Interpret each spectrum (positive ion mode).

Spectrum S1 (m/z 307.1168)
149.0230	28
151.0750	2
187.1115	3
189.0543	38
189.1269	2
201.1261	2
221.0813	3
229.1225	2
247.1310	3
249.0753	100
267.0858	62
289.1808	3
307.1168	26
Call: Tentative composition C16H19O6+. It comes off at 762 s.
Annotated peaks: 307.1168 precursor | 267.0858 C13H15O6+ loss of C3H4 | 249.0753 C13H13O5+ loss of C3H6O | 189.0543 C11H9O3+ | 149.0230 C8H5O3+

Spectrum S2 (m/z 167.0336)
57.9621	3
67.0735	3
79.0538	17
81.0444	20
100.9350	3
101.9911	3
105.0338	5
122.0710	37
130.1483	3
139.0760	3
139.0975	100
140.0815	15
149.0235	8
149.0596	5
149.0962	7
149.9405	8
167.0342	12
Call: Composition C8H7O4+; not identified further. It comes off at 34 s.

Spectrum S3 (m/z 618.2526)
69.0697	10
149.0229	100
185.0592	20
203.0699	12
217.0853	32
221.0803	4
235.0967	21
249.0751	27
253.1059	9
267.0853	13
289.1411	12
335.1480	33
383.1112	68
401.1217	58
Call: Ion C31H40NO12+, likely [M+NH4]+ of C31H36O12; structure open. It comes off at 1104 s.
Annotated peaks: 401.1217 C21H21O8+ | 383.1112 C21H19O7+ | 335.1480 C18H23O6+ | 267.0853 C13H15O6+ | 253.1059 C13H17O5+ | 249.0751 C13H13O5+ | 235.0967 C13H15O4+ | 217.0853 C13H13O3+ | 203.0699 C12H11O3+ | 185.0592 C12H9O2+ | 149.0229 C8H5O3+ | 69.0697 C5H9+

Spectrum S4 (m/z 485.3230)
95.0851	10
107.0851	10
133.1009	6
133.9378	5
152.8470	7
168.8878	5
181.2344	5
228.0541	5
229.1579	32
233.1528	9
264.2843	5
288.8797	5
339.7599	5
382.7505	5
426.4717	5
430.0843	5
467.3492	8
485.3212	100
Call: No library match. Tentative formulas, best first: C23H50O8P+ (42% of fragment height). By mass alone: 133.1009 C10H13+, 107.0851 C8H11+, 95.0851 C7H11+. It comes off at 1296 s.

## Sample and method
Source given for the study: environmental samples
Acquired on: Q Exactive
Preparation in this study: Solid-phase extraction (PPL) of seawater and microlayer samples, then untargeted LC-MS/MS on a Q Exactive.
Extract: solid-phase extraction (PPL)
Setting: seaspray mesocosm
Material: dissolved organic matter
Title: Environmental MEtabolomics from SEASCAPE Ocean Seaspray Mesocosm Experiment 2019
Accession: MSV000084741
